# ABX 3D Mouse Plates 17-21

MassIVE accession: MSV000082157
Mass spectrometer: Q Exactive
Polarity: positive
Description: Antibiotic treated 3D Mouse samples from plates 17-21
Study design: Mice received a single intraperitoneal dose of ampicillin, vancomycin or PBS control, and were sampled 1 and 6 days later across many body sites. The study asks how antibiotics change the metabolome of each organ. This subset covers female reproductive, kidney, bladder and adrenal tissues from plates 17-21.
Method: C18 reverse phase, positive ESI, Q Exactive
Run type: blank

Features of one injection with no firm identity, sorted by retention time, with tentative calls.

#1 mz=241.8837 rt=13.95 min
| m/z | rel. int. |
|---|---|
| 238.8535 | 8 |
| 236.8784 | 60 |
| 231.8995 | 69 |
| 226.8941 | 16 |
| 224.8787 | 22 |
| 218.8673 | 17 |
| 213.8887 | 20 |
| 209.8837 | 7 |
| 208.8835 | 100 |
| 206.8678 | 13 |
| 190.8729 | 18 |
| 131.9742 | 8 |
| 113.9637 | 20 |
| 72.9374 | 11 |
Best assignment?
Reads as inorganic or metal-containing ion. Confidence 0.80.

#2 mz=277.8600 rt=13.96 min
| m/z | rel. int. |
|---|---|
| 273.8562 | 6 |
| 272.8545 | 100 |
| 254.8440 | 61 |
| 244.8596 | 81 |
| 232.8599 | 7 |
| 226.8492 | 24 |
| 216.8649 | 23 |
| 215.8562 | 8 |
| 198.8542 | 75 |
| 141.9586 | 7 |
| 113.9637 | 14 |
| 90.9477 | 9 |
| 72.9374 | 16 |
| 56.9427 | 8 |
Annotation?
Reads as inorganic or metal-containing ion. Confidence 0.80.

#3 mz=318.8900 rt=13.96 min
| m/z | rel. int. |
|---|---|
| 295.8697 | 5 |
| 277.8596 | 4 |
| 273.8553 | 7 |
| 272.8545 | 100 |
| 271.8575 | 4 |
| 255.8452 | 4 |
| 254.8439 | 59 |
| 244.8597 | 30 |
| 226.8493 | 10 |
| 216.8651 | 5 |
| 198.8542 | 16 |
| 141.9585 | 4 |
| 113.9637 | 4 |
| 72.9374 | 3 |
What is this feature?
Reads as inorganic or metal-containing ion. Confidence 0.80.

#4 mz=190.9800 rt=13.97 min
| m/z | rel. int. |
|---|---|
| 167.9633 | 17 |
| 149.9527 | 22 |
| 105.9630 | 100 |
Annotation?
Reads as inorganic or metal-containing ion. Confidence 0.80.

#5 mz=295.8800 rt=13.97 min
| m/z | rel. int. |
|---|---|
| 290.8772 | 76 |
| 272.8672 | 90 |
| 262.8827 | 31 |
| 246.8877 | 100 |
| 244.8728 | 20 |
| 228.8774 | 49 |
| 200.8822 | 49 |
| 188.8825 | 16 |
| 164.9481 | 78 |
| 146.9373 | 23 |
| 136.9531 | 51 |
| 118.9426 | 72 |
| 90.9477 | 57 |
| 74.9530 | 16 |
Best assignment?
Reads as inorganic or metal-containing ion. Confidence 0.80.

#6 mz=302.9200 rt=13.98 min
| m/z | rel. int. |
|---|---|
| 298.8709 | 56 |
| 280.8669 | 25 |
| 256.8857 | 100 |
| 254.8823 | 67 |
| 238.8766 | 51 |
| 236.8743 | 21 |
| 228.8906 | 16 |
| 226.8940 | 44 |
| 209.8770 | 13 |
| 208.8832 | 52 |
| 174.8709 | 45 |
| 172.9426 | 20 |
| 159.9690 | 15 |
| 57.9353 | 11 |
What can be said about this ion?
Reads as inorganic or metal-containing ion. Confidence 0.65.

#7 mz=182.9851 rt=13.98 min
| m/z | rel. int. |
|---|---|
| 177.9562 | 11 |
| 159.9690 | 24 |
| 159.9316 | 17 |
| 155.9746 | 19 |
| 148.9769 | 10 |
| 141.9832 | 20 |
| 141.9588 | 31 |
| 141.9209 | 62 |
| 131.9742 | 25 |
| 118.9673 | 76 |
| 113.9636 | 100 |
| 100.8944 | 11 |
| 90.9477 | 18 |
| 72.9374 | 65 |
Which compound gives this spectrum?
Reads as inorganic or metal-containing ion. Confidence 0.80.

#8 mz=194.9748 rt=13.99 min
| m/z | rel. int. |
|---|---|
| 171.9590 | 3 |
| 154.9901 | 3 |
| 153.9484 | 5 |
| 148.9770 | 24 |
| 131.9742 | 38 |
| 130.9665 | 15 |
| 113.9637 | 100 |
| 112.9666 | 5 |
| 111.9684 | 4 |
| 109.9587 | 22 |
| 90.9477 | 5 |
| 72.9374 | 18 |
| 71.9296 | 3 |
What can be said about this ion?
Reads as inorganic or metal-containing ion. Confidence 0.80.

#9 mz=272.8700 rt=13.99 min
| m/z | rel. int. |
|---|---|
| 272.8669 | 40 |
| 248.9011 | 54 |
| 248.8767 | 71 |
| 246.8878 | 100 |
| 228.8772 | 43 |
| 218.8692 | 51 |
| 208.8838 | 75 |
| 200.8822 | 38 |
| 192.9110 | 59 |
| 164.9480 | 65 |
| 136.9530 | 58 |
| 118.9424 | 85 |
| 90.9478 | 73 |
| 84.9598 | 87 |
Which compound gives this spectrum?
Reads as inorganic or metal-containing ion. Confidence 0.80.

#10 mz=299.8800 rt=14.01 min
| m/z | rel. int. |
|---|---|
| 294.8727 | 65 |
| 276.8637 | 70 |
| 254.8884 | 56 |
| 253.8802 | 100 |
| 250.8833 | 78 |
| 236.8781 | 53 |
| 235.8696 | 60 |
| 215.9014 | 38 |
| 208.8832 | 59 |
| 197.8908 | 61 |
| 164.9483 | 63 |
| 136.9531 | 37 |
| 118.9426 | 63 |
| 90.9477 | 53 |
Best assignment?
Reads as inorganic or metal-containing ion. Confidence 0.80.

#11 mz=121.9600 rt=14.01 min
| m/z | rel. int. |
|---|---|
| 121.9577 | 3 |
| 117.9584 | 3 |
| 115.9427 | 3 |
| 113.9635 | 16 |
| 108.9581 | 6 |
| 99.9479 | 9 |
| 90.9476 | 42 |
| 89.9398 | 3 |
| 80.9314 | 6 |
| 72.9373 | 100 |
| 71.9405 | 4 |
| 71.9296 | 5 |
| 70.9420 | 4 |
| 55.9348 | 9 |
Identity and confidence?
Reads as inorganic or metal-containing ion. Confidence 0.80.

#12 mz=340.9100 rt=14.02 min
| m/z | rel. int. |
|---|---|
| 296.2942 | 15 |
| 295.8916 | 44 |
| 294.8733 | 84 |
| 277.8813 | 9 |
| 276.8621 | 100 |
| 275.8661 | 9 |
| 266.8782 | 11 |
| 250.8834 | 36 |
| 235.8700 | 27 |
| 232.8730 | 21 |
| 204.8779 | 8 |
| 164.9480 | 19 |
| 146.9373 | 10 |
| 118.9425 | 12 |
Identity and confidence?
Reads as inorganic or metal-containing ion. Confidence 0.80.

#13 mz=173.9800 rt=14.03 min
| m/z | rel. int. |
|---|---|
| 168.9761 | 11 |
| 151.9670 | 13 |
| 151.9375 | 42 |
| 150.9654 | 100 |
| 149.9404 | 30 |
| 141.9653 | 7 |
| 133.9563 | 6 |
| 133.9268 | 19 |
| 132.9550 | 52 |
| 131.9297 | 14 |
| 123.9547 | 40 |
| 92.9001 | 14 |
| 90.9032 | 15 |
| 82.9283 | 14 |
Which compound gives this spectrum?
Reads as inorganic or metal-containing ion. Confidence 0.80.

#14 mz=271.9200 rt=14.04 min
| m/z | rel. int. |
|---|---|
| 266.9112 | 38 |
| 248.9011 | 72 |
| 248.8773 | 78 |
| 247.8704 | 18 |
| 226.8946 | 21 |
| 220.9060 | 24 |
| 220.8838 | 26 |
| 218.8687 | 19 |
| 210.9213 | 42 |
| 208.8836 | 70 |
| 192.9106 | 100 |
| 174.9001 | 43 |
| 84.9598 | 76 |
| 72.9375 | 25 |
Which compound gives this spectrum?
Reads as inorganic or metal-containing ion. Confidence 0.80.

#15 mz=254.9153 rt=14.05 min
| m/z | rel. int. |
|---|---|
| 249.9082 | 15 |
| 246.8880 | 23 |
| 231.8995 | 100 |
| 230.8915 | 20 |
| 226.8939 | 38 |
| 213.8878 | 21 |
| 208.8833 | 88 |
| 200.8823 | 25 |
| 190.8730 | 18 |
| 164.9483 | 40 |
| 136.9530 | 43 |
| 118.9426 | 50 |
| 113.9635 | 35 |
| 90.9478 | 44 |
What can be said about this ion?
Reads as inorganic or metal-containing ion. Confidence 0.80.
